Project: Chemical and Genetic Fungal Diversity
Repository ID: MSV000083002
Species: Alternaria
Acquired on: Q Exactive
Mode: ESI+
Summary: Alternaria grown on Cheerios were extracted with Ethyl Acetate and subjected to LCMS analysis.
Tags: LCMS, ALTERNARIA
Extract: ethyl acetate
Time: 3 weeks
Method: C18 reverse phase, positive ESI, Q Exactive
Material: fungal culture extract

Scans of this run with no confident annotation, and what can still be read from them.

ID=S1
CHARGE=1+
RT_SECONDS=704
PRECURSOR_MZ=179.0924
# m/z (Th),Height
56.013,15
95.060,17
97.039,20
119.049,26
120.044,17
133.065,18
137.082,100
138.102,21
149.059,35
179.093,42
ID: Mass differences fit C2H2O to 137.082. The ion is C8H11N4O+. This scan alone may not settle the call.
Chance of each structure for C8H10N4O [M+H]+: 5-methyl-3-[(5-methylpyrazol-1-yl)methyl]-1,2,4-oxadiazole, Cc1nc(Cn2nccc2C)no1, p=0.12 | 5-methyl-3-[(3-methylpyrazol-1-yl)methyl]-1,2,4-oxadiazole, Cc1ccn(Cc2noc(C)n2)n1, p=0.04 | other, p=0.84

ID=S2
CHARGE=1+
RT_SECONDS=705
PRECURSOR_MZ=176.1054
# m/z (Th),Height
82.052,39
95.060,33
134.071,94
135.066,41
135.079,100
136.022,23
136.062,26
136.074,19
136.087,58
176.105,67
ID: Low-mass fragments fit 136.087 C7H10N3+, 135.066 C6H7N4+, 134.071 C7H8N3+.

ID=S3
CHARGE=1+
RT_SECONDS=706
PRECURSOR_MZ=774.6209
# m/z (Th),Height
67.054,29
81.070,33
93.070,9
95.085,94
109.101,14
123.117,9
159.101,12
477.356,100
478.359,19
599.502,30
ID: C47H84NO7+; most likely C47H80O7 as [M+NH4]+. No structure assigned.

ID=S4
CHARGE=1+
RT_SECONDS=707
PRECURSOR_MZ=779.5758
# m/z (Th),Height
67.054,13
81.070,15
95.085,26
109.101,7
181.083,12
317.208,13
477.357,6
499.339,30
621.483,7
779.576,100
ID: Best ion formula, uncertain: C47H80NaO7+.

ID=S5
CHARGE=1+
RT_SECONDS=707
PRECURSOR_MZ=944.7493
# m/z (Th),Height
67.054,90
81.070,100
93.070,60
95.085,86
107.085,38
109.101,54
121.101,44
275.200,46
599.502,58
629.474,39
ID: Low-mass fragments fit 95.085 C7H11+, 81.070 C6H9+, 67.054 C5H7+.

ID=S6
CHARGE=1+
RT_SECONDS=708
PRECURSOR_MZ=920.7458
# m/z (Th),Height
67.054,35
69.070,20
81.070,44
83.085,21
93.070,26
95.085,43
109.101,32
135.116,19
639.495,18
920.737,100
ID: Low-mass fragments fit 95.085 C7H11+, 81.070 C6H9+, 67.054 C5H7+.

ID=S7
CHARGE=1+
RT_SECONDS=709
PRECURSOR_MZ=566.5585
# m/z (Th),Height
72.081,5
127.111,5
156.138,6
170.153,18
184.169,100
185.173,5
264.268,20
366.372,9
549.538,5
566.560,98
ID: C35H72N3O2+; most likely C35H71N3O2 as [M+H]+. No structure assigned. Class: Fatty Acyls.
Chance of each structure for C35H71N3O2 [M+H]+: CCCCCCCCCCCCCCCCCCCC(=O)NCCCCNCCCNC(=O)CCCCCCC (in silico), p=0.14 | other, p=0.86

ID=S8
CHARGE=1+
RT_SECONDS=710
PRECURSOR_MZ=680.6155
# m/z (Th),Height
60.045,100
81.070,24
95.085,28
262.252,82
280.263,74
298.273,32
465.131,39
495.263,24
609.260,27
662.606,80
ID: Mass differences fit H2O to 662.606. C42H82NO5+; most likely C42H81NO5 as [M+H]+. No structure assigned.

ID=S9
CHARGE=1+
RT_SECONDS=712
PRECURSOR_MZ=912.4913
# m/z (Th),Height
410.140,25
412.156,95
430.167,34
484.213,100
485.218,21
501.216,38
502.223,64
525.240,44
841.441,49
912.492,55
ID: No confident match or formula.

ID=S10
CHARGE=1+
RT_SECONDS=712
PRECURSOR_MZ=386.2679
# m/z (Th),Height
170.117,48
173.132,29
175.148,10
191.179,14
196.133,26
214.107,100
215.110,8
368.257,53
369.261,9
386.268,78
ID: Mass differences fit H2O to 368.257. C24H36NO3+; most likely C24H35NO3 as [M+H]+. No structure assigned.

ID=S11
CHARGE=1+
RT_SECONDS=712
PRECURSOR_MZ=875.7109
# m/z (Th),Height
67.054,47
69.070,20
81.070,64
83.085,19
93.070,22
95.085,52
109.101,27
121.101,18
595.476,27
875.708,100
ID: Low-mass fragments fit 95.085 C7H11+, 81.070 C6H9+, 67.054 C5H7+.

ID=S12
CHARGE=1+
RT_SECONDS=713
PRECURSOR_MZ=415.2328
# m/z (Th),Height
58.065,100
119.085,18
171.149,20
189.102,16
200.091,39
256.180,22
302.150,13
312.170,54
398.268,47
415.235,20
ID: Likely Tentoxin, CC(C)CC1NC(=O)C(C)N(C)C(=O)CNC(=O)C(=Cc2ccccc2)N(C)C1=O or a close isomer (C22H30N4O4, [M+H]+). Class: Carboxylic acids and derivatives.
Chance of each structure for C22H30N4O4 [M+H]+: Tentoxin, CC(C)CC1NC(=O)C(C)N(C)C(=O)CNC(=O)C(=Cc2ccccc2)N(C)C1=O, p=0.71 | CC(C)CC1NC(=O)C(=Cc2ccccc2)N(C)C(=O)CNC(=O)C(C)N(C)C1=O, p=0.03 | other, p=0.26

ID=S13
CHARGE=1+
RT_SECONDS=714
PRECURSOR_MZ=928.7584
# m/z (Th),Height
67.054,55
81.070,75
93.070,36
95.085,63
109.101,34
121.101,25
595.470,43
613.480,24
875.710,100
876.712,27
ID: Best ion formula, uncertain: C57H102NO8+.

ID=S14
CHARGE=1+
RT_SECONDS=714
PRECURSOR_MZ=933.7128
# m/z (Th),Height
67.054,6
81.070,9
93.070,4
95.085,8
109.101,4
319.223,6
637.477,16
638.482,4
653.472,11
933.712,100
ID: Best ion formula, uncertain: C57H98NaO8+.

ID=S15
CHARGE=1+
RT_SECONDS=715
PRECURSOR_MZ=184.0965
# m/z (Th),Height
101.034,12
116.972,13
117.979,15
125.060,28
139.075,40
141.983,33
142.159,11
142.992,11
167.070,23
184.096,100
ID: Mass differences fit NH3 to 167.070, CH3NO to 139.075. The ion is C9H14NO3+.

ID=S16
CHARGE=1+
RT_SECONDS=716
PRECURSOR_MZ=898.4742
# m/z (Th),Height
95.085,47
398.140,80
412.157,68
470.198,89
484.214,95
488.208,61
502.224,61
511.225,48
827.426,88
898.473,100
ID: Low-mass fragments fit 95.085 C7H11+.

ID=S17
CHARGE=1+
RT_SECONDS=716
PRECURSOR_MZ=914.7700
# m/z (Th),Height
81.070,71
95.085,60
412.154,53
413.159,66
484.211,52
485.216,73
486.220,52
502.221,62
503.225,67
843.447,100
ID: Best ion formula, uncertain: C57H102NO7+. What was isolated is the M+2 isotope of that ion.

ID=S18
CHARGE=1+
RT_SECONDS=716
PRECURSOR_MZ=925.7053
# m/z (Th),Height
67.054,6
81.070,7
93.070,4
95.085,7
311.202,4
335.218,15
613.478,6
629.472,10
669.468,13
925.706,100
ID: Best ion formula, uncertain: C55H98NaO9+.

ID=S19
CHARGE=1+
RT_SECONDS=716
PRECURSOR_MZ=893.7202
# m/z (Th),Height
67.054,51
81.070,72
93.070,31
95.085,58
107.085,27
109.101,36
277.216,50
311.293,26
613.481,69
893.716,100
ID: Best ion formula, uncertain: C55H98NaO7+.

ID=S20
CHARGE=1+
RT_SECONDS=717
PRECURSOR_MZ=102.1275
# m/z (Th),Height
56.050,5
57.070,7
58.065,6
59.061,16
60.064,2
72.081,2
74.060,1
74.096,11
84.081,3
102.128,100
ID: Mass differences fit C2H4 to 74.096, C2H7N to 57.070. The ion is C6H16N+.

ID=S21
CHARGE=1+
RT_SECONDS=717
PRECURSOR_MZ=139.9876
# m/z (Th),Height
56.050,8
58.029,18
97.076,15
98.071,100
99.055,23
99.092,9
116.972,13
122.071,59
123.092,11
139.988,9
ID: Not annotated.

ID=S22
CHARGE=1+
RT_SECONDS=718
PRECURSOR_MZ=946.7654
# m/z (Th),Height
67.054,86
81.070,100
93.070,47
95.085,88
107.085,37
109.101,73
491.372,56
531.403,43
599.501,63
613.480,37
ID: Best ion formula, uncertain: C57H104NO9+.

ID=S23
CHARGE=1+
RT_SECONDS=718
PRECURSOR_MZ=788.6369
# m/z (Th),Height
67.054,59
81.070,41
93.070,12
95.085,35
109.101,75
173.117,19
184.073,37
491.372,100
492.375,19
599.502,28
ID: Low-mass fragments fit 109.101 C8H13+, 81.070 C6H9+, 67.054 C5H7+.

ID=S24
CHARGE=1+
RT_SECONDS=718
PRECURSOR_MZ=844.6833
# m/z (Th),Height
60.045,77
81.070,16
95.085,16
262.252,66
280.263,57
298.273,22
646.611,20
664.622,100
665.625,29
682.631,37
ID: Mass differences fit C6H10O5 to 682.631, C6H12O6 to 664.622. Tentatively the lipid HexCer 42:1;O4 (C48H93NO10, [M+H]+).

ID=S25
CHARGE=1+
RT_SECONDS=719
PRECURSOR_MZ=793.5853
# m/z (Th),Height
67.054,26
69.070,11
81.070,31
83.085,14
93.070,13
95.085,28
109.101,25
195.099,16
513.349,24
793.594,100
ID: Low-mass fragments fit 95.085 C7H11+, 81.070 C6H9+, 67.054 C5H7+.

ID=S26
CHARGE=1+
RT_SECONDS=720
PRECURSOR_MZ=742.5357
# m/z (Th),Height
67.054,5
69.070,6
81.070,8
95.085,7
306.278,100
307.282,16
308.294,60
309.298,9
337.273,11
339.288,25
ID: Tentatively LNAPE 18:1/N-18:2, CCCCCC=CCC=CCCCCCCCC(=O)NCCOP(=O)(O)OCC(O)COC(=O)CCCCCCCC=CCCCCCCCC or a related isomer (C41H76NO8P, [M+H]+). Class: Glycerophospholipids.
Chance of each structure for C41H76NO8P [M+H]+: LNAPE 18:1/N-18:2, CCCCCC=CCC=CCCCCCCCC(=O)NCCOP(=O)(O)OCC(O)COC(=O)CCCCCCCC=CCCCCCCCC, p=0.56 | other, p=0.44

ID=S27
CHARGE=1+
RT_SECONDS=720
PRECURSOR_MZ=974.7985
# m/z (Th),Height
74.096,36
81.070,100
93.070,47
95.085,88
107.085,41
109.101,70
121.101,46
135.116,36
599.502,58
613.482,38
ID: Low-mass fragments fit 109.101 C8H13+, 95.085 C7H11+, 81.070 C6H9+.

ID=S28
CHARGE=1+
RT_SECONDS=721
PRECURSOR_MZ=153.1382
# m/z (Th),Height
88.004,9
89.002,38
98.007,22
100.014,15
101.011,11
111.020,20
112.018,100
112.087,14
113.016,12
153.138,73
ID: The ion is C9H17N2+. This ion alone may not settle the call. Some main peaks are unassigned, so the spectrum may be mixed.

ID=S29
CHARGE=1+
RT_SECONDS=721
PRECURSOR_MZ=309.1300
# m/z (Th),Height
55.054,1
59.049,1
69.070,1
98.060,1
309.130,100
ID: C14H22NaO6+; most likely C14H22O6 as [M+Na]+. No structure assigned. This scan alone may not settle the call.

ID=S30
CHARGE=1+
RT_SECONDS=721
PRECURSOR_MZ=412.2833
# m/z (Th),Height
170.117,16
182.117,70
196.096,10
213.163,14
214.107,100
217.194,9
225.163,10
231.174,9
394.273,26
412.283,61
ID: Mass differences fit H2O to 394.273. The ion is C26H38NO3+. Class: Prenol lipids.
